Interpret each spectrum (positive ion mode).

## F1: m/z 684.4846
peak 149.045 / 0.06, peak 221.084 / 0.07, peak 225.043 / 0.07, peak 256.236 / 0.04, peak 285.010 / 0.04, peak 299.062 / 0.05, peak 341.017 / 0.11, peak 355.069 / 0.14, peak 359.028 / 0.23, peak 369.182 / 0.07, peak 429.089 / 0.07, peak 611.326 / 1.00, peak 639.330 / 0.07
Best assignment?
Likely siloxane background ion. Estimated probability 0.95. tR 20.3 min.

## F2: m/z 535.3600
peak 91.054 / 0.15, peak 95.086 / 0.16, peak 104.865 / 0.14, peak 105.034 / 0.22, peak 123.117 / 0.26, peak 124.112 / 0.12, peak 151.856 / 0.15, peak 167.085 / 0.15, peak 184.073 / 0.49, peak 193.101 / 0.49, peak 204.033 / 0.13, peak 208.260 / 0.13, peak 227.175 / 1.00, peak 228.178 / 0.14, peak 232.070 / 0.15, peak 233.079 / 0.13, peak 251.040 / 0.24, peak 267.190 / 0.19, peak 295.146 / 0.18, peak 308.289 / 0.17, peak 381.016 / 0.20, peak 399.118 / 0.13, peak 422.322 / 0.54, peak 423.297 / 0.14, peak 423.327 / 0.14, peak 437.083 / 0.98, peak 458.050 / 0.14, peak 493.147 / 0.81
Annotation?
Low-mass fragments fit 124.112 C8H14N+, 123.117 C9H15+, 95.086 C7H11+, 91.054 C7H7+. Possible markers: 91.054 (benzyl or tropylium). tR 20.3 min.

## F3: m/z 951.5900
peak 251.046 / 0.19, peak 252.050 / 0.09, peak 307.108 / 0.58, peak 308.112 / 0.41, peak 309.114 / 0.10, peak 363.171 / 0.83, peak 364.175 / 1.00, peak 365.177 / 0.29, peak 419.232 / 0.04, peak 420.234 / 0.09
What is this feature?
Best ion formula, uncertain: C56H87O8P2+. What was isolated is the M+2 isotope of that ion. Estimated probability 0.51. tR 20.4 min.

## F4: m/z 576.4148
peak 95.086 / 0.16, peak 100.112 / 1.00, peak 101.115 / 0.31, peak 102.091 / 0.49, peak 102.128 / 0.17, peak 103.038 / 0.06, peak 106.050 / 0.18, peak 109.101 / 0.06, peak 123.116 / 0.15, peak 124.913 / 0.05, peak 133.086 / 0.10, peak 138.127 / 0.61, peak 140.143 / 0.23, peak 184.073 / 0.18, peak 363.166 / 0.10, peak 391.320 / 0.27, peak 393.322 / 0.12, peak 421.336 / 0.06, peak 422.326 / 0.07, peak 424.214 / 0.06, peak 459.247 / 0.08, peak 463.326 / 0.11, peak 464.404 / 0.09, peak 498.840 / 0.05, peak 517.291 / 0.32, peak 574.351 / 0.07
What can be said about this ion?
Low-mass fragments fit 140.143 C9H18N+, 138.127 C9H16N+, 123.116 C9H15+, 106.050 C3H8NO3+, 103.038 C4H7O3+, 102.128 C6H16N+, 100.112 C6H14N+, 95.086 C7H11+. tR 20.5 min.

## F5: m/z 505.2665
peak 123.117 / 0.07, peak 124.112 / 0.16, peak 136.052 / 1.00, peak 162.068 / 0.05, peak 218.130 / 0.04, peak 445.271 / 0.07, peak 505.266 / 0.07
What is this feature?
Formula candidates: C23H42N2O8P+ (score 0.15, explains 100%). Low-mass fragments fit 124.112 C8H14N+, 123.117 C9H15+. tR 20.6 min.

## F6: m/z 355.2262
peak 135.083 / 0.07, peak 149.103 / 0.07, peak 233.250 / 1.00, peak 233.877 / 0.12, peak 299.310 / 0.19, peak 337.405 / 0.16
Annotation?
The ion is C23H31O3+. A better scan would help confirm this. Some main peaks are unassigned, so the spectrum may be mixed. tR 20.6 min.

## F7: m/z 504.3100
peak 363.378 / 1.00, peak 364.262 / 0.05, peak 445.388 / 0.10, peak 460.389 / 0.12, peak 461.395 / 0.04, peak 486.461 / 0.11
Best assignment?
Best ion formula, uncertain: C25H47NO7P+. A better scan would help confirm this. Some main peaks are unassigned, so the spectrum may be mixed. tR 20.6 min.

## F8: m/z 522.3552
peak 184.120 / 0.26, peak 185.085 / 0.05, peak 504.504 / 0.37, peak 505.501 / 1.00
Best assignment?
The ion is C26H53NO7P+. A better scan would help confirm this. Some main peaks are unassigned, so the spectrum may be mixed. tR 20.6 min.

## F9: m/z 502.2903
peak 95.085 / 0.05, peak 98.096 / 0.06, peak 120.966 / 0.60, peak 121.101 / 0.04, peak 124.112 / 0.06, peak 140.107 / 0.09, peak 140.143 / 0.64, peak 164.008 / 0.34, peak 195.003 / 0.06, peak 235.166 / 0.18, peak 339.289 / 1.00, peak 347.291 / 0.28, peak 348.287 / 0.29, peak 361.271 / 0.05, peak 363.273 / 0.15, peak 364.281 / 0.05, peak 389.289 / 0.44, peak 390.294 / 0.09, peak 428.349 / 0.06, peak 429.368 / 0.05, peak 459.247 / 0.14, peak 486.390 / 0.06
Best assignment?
Assigned ions: 347.291 C21H40NaO2+, 339.289 C21H39O3+, 164.008 C2H8NNaO4P+, 140.143 C9H18N+. Likely formula C23H46NO7P ([M+Na]+, ion C23H46NNaO7P+). Likely class: Glycerophospholipids. Estimated probability 1.00. tR 20.7 min.

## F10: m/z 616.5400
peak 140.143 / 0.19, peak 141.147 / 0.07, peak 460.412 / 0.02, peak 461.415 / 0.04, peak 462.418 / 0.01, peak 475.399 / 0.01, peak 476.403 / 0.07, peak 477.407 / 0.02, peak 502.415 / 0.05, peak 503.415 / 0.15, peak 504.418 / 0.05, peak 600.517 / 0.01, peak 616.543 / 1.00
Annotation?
Likely inorganic or metal-containing ion. A better scan would help confirm this. Estimated probability 0.78. tR 20.8 min.

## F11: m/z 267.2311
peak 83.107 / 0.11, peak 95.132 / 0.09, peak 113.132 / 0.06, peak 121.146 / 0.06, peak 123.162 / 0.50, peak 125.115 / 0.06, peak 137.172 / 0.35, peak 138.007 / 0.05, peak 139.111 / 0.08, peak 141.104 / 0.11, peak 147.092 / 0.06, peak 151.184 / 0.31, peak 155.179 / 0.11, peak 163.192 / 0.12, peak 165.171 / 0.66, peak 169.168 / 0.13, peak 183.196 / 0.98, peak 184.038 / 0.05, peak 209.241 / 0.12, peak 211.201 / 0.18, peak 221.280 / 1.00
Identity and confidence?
Fragments: 155.179 C11H23+, 139.111 C9H15O+, 113.132 C8H17+. Best ion formula, uncertain: C17H31O2+. Some main peaks are unassigned, so the spectrum may be mixed. tR 20.8 min.

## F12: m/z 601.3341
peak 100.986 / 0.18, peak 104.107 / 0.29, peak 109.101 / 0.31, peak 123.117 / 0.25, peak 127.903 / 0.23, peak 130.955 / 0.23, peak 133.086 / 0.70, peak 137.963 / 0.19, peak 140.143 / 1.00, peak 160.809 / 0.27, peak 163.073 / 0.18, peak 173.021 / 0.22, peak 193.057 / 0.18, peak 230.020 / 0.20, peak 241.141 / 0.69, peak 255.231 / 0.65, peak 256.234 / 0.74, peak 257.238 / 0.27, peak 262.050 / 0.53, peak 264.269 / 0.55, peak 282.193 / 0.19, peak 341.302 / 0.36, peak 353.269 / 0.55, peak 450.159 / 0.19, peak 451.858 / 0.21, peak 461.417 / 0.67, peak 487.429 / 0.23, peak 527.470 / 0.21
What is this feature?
Low-mass fragments fit 140.143 C9H18N+, 123.117 C9H15+, 109.101 C8H13+, 104.107 C5H14NO+. Possible markers: 104.107 (choline). tR 20.9 min.

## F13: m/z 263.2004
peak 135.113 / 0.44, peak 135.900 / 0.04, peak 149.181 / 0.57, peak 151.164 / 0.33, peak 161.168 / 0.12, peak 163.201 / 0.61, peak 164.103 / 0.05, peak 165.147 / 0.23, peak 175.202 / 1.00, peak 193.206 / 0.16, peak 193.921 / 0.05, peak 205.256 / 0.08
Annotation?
The ion is C17H27O2+. A better scan would help confirm this. Some main peaks are unassigned, so the spectrum may be mixed. tR 21.0 min.

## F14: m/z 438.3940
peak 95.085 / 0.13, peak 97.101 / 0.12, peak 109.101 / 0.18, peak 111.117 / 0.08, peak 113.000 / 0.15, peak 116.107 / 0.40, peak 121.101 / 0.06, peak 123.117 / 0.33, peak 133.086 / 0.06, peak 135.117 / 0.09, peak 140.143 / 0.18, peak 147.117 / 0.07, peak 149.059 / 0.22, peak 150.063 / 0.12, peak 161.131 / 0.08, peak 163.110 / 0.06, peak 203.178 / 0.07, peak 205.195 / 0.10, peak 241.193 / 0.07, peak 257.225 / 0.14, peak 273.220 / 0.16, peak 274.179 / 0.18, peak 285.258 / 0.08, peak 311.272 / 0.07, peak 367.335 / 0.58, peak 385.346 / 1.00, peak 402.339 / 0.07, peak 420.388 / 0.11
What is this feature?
Main product ions: 385.346 C27H45O+, 367.335 C27H43+, 149.059 C9H9O2+, 123.117 C9H15+, 109.101 C8H13+, 95.085 C7H11+. Best ion formula, uncertain: C27H52NO3+. Estimated probability 0.78. tR 21.0 min.

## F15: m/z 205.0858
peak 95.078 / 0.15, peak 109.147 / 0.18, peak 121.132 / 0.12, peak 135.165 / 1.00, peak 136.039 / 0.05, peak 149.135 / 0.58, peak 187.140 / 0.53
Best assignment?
The ion is C12H13O3+. A better scan would help confirm this. Some main peaks are unassigned, so the spectrum may be mixed. tR 21.1 min.

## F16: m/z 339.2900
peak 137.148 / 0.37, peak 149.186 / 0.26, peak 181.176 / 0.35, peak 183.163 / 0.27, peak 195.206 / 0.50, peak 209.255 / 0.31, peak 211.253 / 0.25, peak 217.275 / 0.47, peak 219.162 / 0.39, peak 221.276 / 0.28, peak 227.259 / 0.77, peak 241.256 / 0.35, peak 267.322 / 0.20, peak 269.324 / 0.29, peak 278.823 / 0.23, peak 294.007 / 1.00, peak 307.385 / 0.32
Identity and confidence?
The ion is C21H39O3+. A better scan would help confirm this. Some main peaks are unassigned, so the spectrum may be mixed. tR 21.1 min.

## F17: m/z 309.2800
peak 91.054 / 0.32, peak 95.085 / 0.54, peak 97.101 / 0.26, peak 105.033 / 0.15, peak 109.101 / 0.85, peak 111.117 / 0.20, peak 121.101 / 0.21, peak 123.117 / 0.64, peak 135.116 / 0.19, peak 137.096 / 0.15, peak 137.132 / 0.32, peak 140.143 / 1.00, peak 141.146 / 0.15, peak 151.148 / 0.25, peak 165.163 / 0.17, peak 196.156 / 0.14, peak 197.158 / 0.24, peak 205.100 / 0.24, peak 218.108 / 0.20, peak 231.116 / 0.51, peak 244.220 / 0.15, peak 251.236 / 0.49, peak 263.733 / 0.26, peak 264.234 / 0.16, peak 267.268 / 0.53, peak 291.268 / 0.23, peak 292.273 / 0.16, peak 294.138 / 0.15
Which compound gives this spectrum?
Low-mass fragments fit 151.148 C11H19+, 137.132 C10H17+, 123.117 C9H15+, 121.101 C9H13+, 109.101 C8H13+, 97.101 C7H13+, 95.085 C7H11+, 91.054 C7H7+. Possible markers: 91.054 (benzyl or tropylium). tR 21.1 min.

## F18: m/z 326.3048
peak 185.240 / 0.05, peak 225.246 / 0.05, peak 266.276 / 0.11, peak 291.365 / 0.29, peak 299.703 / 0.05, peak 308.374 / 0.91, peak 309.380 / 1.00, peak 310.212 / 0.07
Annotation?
The ion is C20H40NO2+. Some main peaks are unassigned, so the spectrum may be mixed. tR 21.2 min.

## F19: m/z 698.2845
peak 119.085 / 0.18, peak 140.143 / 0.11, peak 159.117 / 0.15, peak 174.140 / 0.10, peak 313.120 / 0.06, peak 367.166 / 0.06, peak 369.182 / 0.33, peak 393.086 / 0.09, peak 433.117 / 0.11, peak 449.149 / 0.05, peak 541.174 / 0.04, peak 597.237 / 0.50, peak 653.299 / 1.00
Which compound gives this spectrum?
Low-mass fragments fit 159.117 C12H15+, 140.143 C9H18N+, 119.085 C9H11+. tR 21.2 min.

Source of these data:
Organism or sample type: Homo sapiens
Acquired on: LTQ Orbitrap Velos
Sample metadata: material: primary human airway epithelial cells; time: 48 h; treatment: icMERS-CoV infection; method: lipidomics LC-MS/MS positive mode, HSS T3 column, LTQ Orbitrap Velos
Dataset: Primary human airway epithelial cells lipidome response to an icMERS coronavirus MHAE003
